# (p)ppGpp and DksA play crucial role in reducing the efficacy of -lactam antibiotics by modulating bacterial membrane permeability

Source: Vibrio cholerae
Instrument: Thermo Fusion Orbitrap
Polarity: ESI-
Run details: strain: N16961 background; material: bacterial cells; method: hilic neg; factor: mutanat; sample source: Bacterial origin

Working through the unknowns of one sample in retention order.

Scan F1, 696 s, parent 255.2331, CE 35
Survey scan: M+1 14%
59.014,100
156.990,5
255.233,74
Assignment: Likely formula C16H32O2 ([M-H]-, ion C16H31O2-). (p = 0.79).
Structure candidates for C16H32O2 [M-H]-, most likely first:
  0.35 Palmitic acid, CCCCCCCCCCCCCCCC(=O)O
  0.11 Tetradecyl acetate, CCCCCCCCCCCCCCOC(C)=O
  0.54 something else
Peak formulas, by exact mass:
  59.014 C2H3O2- (loss of C14H28)
  255.233 C16H31O2- (precursor)

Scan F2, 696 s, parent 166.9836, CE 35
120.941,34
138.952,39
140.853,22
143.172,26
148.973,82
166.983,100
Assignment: Likely inorganic or metal-containing ion. (p = 0.65)

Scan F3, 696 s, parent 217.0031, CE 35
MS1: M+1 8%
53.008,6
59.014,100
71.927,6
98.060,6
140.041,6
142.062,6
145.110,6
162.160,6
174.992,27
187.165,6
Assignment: Precursor loses C2H2O to 174.992. Tentative formulas, best first: C4H11O6P2-, score 0.13. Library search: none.

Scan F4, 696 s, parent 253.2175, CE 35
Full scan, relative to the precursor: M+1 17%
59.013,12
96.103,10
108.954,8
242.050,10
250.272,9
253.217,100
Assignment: Best ion formula, uncertain: C16H29O2-.

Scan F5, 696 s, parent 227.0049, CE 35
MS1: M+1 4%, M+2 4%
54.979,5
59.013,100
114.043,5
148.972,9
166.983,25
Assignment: Precursor loses C2H4O2 to 166.983. Tentative formulas, best first: C8H8N2O2PS-, score 0.17. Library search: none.

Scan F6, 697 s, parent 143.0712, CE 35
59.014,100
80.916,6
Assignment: Best ion formula, uncertain: C7H11O3-. (p = 0.87) The spectrum may be mixed.
Peak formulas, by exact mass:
  59.014 C2H3O2- (loss of C5H8O)

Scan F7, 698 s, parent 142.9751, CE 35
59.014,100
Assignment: Best ion formula, uncertain: C2H4ClO5-. Another ion of the same compound would help confirm this. (p = 0.66) The spectrum may be mixed.

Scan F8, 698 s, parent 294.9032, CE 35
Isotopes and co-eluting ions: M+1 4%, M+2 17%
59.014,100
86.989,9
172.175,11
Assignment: Likely salt cluster ion: C4H6O8ClK2-. This scan alone may not settle the call. (p = 0.93)

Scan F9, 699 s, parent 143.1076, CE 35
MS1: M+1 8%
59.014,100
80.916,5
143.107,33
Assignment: Likely formula C8H16O2 ([M-H]-, ion C8H15O2-). (p = 0.75).
Structure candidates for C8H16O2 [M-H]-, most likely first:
  0.25 Hexyl acetate, CCCCCCOC(C)=O
  0.75 something else
Peak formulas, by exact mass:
  59.014 C2H3O2- (loss of C6H12)
  143.107 C8H15O2- (precursor)

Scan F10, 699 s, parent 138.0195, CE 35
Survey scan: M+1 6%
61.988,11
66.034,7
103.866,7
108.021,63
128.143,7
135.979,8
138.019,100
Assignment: Composition C6H4NO3-; not identified further.

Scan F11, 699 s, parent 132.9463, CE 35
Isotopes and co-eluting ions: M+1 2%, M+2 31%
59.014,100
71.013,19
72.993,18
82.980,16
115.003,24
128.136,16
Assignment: No formula scored well. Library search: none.

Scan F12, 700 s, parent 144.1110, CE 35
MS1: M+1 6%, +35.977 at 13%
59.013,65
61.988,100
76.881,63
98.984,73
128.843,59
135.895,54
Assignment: Best ion formula, uncertain: C8H15O2-. The selected precursor is its M+1 isotope peak.

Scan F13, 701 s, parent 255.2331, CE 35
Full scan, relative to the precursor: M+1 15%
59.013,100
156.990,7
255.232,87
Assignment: Likely formula C16H32O2 ([M-H]-, ion C16H31O2-). (p = 0.79).
Structure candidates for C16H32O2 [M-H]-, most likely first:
  0.35 Palmitic acid, CCCCCCCCCCCCCCCC(=O)O
  0.11 Tetradecyl acetate, CCCCCCCCCCCCCCOC(C)=O
  0.54 something else
Peak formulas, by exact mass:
  59.013 C2H3O2- (loss of C14H28)
  255.232 C16H31O2- (precursor)

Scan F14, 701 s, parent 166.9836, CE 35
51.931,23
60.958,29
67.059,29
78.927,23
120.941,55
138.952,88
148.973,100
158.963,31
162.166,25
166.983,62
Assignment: Precursor loses H2O to 148.973, C2H4 to 138.952, C2H6O to 120.941. No formula scored well. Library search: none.

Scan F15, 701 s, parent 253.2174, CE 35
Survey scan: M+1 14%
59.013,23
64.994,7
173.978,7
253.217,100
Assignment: Likely formula C16H30O2 ([M-H]-, ion C16H29O2-). (p = 0.73).
Structure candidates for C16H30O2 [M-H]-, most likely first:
  0.25 11Z-Tetradecenyl acetate, CCC=CCCCCCCCCCCOC(C)=O
  0.04 12-methyltridec-11-enyl acetate, CC(=O)OCCCCCCCCCCC=C(C)C
  0.71 something else
Peak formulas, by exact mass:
  59.013 C2H3O2- (loss of C14H26)
  253.217 C16H29O2- (precursor)

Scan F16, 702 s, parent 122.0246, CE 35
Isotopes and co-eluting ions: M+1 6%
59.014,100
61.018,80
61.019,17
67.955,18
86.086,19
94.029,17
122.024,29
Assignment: Likely formula C6H5NO2 ([M-H]-, ion C6H4NO2-).

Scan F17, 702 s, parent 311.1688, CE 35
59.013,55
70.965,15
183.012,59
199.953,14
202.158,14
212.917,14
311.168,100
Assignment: Best ion formula, uncertain: C17H27O3S-. This scan alone may not settle the call. (p = 0.83) The spectrum may be mixed.
Structure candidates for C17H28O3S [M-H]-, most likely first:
  0.06 4-undecan-3-ylbenzenesulfonic acid, CCCCCCCCC(CC)c1ccc(S(=O)(=O)O)cc1
  0.04 4-undecylbenzenesulfonic acid, CCCCCCCCCCCc1ccc(S(=O)(=O)O)cc1
  0.03 C11-LAS, CCCCCCC(CCCC)c1ccc(S(=O)(=O)O)cc1
  0.87 something else
Peak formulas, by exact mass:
  59.013 C2H3O2-
  183.012 C8H7O3S- (loss of C9H20)
  311.168 C17H27O3S- (precursor)

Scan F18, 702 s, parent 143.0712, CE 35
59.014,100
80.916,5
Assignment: Best ion formula, uncertain: C7H11O3-. (p = 0.68) The spectrum may be mixed.
Peak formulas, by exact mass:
  59.014 C2H3O2- (loss of C5H8O)

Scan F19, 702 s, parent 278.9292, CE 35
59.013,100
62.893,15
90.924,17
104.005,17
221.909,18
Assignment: Likely salt cluster ion: C4H6O8ClNaK-. This scan alone may not settle the call. (p = 0.95)

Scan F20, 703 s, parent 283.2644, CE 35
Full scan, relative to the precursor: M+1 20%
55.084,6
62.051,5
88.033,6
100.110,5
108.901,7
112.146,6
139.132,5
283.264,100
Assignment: Best ion formula, uncertain: C18H35O2-.

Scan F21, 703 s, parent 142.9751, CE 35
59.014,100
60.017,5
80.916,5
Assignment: Best ion formula, uncertain: C2H4ClO5-. Another ion of the same compound would help confirm this. (p = 0.75) The spectrum may be mixed.

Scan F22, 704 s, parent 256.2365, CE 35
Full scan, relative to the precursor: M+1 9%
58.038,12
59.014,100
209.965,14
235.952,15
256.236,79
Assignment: Composition C16H31O2-; not identified further. The selected precursor is its M+1 isotope peak. (p = 0.96)
